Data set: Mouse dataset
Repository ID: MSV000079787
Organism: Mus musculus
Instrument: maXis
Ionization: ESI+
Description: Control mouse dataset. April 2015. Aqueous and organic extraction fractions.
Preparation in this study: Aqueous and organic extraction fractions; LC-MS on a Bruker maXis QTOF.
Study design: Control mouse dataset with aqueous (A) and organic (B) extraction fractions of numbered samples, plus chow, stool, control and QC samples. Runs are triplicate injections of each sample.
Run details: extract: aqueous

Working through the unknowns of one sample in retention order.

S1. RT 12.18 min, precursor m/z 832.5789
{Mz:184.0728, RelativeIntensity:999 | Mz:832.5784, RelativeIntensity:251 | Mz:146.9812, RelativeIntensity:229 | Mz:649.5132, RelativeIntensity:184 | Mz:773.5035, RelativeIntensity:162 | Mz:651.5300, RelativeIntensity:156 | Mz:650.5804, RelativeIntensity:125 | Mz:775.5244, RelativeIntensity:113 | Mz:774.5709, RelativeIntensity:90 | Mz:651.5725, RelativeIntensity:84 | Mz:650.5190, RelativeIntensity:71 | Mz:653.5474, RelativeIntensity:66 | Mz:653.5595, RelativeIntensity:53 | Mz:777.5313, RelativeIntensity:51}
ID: A weak lead: PC 40:7, C48H82NO8P, [M+H]+. (p = 0.55).
Peak assignments: 775.5244 C45H76O8P+ loss of C3H7N

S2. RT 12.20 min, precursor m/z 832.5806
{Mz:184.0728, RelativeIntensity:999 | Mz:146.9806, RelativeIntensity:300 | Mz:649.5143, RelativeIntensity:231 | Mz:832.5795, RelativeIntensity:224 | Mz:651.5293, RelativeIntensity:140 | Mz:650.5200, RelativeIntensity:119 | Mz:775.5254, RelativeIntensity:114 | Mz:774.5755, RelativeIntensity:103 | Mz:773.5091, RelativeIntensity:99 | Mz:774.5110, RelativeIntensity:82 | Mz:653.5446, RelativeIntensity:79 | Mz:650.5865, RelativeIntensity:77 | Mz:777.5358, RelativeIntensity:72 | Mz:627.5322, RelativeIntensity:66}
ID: Best ion formula, uncertain: C46H84NNaO8P+. Class: Glycerophospholipids. (p = 0.61).
Peak assignments: 832.5795 C46H84NNaO8P+ (precursor); 773.5091 C43H75NaO8P+ loss of C3H9N; 650.5200 C37H74NNaO4P+ loss of C9H10O4; 146.9806 C2H5NaO4P+

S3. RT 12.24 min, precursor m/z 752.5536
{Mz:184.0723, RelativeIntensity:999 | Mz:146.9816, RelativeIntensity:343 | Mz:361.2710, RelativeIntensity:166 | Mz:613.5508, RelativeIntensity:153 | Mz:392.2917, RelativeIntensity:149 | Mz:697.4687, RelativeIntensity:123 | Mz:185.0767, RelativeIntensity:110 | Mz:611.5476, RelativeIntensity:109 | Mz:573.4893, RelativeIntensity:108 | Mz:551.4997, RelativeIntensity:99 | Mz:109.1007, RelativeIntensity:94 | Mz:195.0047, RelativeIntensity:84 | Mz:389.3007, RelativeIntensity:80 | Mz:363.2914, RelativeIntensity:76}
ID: Low-mass fragments fit 109.1007 C8H13+. Formula candidates: C41H80NNaO7P+ (score 0.43, explains 83%).

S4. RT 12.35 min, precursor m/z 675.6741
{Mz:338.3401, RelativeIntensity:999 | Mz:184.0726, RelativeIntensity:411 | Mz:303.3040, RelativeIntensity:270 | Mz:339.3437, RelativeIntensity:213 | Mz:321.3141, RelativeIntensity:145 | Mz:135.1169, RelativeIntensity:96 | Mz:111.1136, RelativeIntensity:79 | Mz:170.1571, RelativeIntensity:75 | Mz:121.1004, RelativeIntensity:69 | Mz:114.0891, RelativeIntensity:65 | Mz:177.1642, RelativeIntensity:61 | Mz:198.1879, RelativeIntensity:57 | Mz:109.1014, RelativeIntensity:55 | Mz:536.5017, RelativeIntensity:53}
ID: Possibly a dimer of the ion at 338.3401. Low-mass fragments fit 135.1169 C10H15+, 121.1004 C9H13+, 109.1014 C8H13+.

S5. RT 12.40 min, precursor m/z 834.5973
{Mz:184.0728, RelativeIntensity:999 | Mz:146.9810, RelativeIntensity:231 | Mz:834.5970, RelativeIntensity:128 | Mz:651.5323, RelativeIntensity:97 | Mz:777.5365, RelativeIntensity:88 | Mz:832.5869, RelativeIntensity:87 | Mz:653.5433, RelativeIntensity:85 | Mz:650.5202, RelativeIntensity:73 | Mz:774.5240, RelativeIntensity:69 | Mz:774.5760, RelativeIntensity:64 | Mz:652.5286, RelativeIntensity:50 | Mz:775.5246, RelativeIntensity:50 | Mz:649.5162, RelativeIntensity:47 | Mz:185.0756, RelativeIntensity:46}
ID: Ion C48H85NO8P+, likely [M+H]+ of C48H84NO8P; structure open. Class: Glycerophospholipids. (p = 0.95).
Peak assignments: 834.5970 C48H85NO8P+ (precursor); 777.5365 C45H78O8P+ loss of C3H7N; 775.5246 C45H76O8P+ loss of C3H9N; 774.5760 C46H81NO6P+ loss of C2H4O2; 653.5433 C36H78O7P+ loss of C12H7NO; 652.5286 C42H70NO4+ loss of C6H15O4P

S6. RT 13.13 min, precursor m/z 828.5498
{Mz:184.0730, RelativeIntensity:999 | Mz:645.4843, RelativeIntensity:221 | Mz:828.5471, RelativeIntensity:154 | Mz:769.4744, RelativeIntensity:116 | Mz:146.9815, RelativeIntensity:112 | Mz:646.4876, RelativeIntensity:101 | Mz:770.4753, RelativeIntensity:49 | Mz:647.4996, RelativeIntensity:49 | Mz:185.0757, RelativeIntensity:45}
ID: Best ion formula, uncertain: C46H80NNaO8P+. Class: Glycerophospholipids. (p = 0.89).
Peak assignments: 828.5471 C46H80NNaO8P+ (precursor); 769.4744 C43H71NaO8P+ loss of C3H9N; 146.9815 C2H5NaO4P+

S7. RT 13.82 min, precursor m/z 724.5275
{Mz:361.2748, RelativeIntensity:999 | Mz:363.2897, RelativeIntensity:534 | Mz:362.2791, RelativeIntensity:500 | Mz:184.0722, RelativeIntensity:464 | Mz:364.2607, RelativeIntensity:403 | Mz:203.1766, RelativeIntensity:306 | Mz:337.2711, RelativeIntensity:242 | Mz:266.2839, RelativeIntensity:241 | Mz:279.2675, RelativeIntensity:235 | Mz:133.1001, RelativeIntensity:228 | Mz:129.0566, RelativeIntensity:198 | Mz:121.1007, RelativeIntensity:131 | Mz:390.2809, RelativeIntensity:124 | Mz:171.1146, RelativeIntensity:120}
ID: Composition C41H75NO7P+; not identified further. Class: Glycerophospholipids. A better scan would help confirm this. (p = 0.97).
Peak assignments: 361.2748 C26H35N+•; 337.2711 C21H37O3+; 279.2675 C19H35O+; 266.2839 C18H36N+; 133.1001 C10H13+; 129.0566 C9H7N+•; 121.1007 C9H13+

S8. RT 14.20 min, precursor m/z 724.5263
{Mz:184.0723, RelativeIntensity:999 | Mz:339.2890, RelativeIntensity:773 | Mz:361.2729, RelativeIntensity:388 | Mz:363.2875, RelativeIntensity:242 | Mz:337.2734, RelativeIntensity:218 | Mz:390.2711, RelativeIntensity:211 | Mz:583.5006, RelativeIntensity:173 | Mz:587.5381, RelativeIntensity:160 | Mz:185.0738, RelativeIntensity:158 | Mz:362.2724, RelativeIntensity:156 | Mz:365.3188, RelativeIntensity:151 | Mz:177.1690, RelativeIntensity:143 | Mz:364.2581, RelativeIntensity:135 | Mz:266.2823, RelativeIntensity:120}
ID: Best ion formula, uncertain: C41H75NO7P+. Class: Glycerophospholipids. (p = 0.72).
Peak assignments: 587.5381 C39H71O3+ loss of C2H4NO4P; 365.3188 C27H41+; 364.2581 C18H39NO4P+; 363.2875 C23H39O3+; 361.2729 C23H37O3+; 339.2890 C21H39O3+; 337.2734 C21H37O3+; 266.2823 C18H36N+

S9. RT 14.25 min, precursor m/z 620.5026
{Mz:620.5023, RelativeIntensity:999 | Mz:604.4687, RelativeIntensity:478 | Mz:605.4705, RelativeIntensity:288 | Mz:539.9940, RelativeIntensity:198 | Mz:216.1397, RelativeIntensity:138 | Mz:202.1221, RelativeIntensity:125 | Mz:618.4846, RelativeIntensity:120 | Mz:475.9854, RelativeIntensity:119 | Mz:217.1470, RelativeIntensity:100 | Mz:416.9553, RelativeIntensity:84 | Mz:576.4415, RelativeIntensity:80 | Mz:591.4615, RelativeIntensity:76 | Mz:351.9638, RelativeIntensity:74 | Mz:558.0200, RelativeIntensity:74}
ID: Unknown.

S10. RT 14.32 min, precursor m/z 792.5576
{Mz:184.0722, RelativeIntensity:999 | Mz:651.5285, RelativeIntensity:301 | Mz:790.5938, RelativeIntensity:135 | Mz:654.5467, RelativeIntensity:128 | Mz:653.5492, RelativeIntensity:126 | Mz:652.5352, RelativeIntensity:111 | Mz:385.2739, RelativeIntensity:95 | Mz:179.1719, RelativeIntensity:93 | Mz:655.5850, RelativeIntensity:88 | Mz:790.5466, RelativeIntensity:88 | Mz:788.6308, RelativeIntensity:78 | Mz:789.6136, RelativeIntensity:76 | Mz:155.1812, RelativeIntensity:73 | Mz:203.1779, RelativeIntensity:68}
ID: Unknown.

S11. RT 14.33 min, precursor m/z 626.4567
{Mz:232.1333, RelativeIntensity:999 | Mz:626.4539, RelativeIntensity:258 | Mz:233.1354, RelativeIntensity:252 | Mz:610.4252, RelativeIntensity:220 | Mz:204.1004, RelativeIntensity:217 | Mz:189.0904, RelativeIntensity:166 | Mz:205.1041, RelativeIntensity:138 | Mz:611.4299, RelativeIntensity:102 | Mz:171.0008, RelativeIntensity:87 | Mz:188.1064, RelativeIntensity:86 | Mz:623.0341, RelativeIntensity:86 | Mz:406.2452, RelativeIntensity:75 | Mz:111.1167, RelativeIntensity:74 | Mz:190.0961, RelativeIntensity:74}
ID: Low-mass fragments fit 111.1167 C8H15+.

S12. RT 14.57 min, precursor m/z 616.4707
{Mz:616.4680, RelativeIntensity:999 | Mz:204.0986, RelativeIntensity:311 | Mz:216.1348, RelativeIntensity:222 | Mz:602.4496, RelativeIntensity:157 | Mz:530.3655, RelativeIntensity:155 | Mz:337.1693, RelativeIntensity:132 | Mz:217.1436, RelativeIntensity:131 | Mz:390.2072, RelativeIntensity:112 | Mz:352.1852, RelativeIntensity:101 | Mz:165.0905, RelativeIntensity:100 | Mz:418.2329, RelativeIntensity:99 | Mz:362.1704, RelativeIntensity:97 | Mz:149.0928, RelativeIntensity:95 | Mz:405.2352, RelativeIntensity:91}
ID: Formula candidates: C34H67NO6P+ (score 0.10, explains 63%).

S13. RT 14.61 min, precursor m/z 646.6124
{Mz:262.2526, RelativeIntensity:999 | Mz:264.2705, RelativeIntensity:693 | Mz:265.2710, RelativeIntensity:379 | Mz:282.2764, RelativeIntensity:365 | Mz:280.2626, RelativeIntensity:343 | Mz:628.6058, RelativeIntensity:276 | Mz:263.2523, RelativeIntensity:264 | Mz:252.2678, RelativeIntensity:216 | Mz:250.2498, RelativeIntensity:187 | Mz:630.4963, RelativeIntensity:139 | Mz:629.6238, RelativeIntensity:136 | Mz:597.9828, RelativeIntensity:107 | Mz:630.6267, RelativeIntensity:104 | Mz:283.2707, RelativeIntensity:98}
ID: Ion C42H80NO3+, likely [M+H]+ of C42H79NO3; structure open.

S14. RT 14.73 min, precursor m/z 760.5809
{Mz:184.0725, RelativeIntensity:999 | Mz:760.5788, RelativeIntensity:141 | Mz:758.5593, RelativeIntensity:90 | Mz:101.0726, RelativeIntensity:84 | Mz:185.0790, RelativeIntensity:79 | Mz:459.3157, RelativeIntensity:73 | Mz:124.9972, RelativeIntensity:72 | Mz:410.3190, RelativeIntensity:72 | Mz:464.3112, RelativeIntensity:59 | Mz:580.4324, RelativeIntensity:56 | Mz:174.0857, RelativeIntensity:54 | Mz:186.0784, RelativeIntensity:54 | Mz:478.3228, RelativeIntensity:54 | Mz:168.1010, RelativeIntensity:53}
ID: Likely the lipid PC 34:1 (C42H82NO8P, [M+H]+). (p = 0.76).
Peak assignments: 760.5788 C42H83NO8P+ (precursor); 580.4324 C30H63NO7P+ loss of C12H20O; 464.3112 C23H47NO6P+; 168.1010 C9H14NO2+

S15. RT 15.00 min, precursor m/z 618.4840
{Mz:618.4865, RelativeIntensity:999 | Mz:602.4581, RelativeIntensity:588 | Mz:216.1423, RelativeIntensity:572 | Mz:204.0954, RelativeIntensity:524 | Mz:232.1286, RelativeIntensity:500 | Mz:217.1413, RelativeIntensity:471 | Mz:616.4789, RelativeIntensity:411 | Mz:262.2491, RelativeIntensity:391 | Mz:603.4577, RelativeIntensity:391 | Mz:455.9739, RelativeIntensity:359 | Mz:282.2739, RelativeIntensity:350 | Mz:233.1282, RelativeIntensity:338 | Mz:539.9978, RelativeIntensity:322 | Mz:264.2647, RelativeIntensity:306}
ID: Best ion formula, uncertain: C34H69NO6P+.
